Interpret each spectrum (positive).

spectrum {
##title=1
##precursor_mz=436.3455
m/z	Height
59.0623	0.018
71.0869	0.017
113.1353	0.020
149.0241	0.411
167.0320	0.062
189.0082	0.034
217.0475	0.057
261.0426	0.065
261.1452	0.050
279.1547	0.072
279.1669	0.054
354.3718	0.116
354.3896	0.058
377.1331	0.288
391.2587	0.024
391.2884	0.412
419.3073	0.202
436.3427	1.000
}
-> The ion is C26H46NO4+. This scan alone may not settle the call. Observed at 389 s.

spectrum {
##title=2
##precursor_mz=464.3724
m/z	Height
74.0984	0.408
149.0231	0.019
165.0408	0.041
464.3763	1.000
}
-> Tentative composition C28H50NO4+. This scan alone may not settle the call. Observed at 391 s.

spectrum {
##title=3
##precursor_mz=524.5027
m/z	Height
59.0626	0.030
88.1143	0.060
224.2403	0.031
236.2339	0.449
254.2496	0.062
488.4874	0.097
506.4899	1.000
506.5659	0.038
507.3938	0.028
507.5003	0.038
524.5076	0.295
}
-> Tentative composition C33H66NO3+. Another ion of the same compound would help confirm this. (p = 0.76). Observed at 394 s.
Peak assignments: m/z 524.5076 C33H66NO3+ (precursor); m/z 506.4899 C33H64NO2+; m/z 254.2496 C16H32NO+

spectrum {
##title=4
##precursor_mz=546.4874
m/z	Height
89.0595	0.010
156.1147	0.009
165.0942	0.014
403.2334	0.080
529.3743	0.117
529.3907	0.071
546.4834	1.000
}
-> The ion is C33H65NNaO3+. Another ion of the same compound would help confirm this. Observed at 394 s.

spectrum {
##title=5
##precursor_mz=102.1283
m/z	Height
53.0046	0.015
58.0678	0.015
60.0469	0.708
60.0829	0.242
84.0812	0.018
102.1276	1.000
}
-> Tentative composition C6H16N+. Observed at 398 s.

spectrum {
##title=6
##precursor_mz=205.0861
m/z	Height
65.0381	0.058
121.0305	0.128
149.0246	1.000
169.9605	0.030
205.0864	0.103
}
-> The ion is C12H13O3+. This scan alone may not settle the call. Observed at 398 s.

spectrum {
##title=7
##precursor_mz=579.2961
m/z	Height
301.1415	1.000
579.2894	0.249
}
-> Tentative composition C32H44NaO8+. (p = 0.58). Observed at 400 s.

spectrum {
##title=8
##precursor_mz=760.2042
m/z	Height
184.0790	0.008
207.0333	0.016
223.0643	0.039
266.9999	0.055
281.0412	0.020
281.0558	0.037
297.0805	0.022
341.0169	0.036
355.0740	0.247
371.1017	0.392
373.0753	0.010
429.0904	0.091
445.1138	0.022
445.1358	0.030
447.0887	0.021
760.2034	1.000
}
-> Likely siloxane background ion. (p = 0.95). Observed at 405 s.

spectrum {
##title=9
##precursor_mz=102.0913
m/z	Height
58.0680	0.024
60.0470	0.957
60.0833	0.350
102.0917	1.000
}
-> Tentative composition C5H12NO+. Observed at 409 s.

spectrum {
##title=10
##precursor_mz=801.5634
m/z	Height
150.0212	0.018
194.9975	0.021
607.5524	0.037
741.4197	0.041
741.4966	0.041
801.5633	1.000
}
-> Tentative composition C42H83NaO10P+. Another ion of the same compound would help confirm this. Observed at 418 s.

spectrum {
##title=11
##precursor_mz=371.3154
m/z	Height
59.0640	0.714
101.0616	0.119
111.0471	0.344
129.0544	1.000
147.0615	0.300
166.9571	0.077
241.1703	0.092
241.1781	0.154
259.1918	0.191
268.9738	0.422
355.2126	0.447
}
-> Tentative composition C22H43O4+. The call may need more than this one scan. Observed at 419 s.

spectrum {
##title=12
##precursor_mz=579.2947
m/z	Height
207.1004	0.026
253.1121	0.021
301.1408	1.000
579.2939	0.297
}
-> Tentative composition C32H44NaO8+. This scan alone may not settle the call. (p = 0.78). Observed at 420 s.

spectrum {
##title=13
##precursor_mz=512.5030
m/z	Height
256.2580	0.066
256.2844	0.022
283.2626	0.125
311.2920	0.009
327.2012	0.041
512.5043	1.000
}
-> The ion is C32H66NO3+. This scan alone may not settle the call. Observed at 454 s.

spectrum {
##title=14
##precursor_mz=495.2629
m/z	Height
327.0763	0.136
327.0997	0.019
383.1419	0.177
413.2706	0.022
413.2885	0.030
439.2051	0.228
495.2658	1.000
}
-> Tentative composition C30H40O4P+. May be an in-source fragment. (p = 0.77). Observed at 457 s.
Peak assignments: m/z 495.2658 C30H40O4P+ (precursor); m/z 439.2051 C26H32O4P+; m/z 383.1419 C22H24O4P+; m/z 327.0763 C18H16O4P+

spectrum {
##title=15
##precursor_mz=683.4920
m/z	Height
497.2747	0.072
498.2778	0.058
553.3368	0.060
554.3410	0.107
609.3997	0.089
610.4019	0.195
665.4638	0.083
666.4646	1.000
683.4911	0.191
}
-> Losses from the precursor: NH3 to 666.4646. Formula candidates: C36H67N4O8+, score 0.16; C48H63N2O+, score 0.14. Observed at 457 s.

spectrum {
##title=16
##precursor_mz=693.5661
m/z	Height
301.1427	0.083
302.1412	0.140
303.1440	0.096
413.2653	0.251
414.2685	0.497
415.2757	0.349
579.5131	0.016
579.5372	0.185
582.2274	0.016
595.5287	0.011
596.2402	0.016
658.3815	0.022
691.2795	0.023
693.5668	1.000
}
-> Likely inorganic or metal-containing ion. This scan alone may not settle the call. (p = 0.61). Observed at 479 s.

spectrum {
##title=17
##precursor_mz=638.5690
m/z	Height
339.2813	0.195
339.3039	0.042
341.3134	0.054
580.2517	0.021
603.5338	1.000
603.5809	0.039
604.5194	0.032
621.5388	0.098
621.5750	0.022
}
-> Likely formula C39H72O5 ([M+NH4]+, ion C39H76NO5+). Likely class: Glycerolipids. (p = 0.81). Observed at 486 s.
Peak assignments: m/z 603.5338 C39H71O4+; m/z 339.3039 C25H39+

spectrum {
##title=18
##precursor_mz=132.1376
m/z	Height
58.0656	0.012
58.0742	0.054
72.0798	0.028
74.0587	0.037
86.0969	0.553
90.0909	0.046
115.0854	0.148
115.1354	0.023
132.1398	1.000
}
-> Losses from the precursor: C2H6O to 86.0969. Low-mass fragments fit 90.0909 C4H12NO+, 86.0969 C5H12N+, 74.0587 C3H8NO+. Often a marker: 86.0969 (leucine or isoleucine immonium); isomers are possible. Formula candidates: C7H18NO+, score 0.35. Observed at 501 s.

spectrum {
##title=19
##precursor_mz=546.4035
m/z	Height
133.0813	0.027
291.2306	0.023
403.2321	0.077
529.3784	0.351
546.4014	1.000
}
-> Losses from the precursor: NH3 to 529.3784. Observed at 527 s.

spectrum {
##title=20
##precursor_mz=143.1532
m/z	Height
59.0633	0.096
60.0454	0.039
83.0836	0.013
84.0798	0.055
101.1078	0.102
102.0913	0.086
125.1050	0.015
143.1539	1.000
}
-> Likely formula C8H18N2 ([M+H]+, ion C8H19N2+). Observed at 550 s.

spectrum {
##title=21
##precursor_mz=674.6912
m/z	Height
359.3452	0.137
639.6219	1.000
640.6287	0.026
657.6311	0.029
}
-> Likely inorganic or metal-containing ion. (p = 0.80). Observed at 555 s.

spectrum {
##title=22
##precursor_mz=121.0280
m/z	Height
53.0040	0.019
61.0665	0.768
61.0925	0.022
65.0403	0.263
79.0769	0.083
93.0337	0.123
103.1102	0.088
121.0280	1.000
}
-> Likely formula C7H4O2 ([M+H]+, ion C7H5O2+). Observed at 587 s.

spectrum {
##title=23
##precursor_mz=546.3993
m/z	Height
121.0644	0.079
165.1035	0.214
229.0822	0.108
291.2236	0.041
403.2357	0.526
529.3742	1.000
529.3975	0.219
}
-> Losses from the precursor: NH3 to 529.3742. Observed at 592 s.

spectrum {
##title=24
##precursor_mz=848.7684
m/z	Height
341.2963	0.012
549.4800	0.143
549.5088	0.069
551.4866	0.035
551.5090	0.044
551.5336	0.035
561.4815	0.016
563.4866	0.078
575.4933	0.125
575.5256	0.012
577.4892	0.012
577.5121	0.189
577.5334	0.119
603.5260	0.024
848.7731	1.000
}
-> The ion is C53H102NO6+. This scan alone may not settle the call. Observed at 625 s.

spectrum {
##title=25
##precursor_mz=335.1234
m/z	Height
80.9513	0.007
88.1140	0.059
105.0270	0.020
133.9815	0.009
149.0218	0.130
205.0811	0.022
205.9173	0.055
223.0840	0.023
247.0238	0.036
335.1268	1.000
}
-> Tentative composition C19H20NaO4+. Another ion of the same compound would help confirm this. Observed at 675 s.

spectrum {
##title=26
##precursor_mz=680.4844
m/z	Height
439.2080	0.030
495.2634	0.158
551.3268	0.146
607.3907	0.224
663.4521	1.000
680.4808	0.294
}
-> Likely Tris(2,4-di-tert-butylphenyl)phosphate, CC(C)(C)c1ccc(OP(=O)(Oc2ccc(C(C)(C)C)cc2C(C)(C)C)Oc2ccc(C(C)(C)C)cc2C(C)(C)C)c(C(C)(C)C)c1 or a close isomer (C42H63O4P, [M+NH4]+). Likely class: Organic phosphoric acids and derivatives. (p = 0.75). Observed at 728 s.
Candidates for C42H63O4P [M+NH4]+, with the chance of each: Tris(2,4-di-tert-butylphenyl)phosphate, CC(C)(C)c1ccc(OP(=O)(Oc2ccc(C(C)(C)C)cc2C(C)(C)C)Oc2ccc(C(C)(C)C)cc2C(C)(C)C)c(C(C)(C)C)c1: 0.36; not listed: 0.64
Peak assignments: m/z 680.4808 C42H67NO4P+ (precursor); m/z 663.4521 C42H64O4P+; m/z 607.3907 C38H56O4P+; m/z 551.3268 C34H48O4P+; m/z 495.2634 C30H40O4P+

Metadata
Organism: Mus musculus
Run details: run type: standard; strain: C57BL/6; material: lipid standards
Title: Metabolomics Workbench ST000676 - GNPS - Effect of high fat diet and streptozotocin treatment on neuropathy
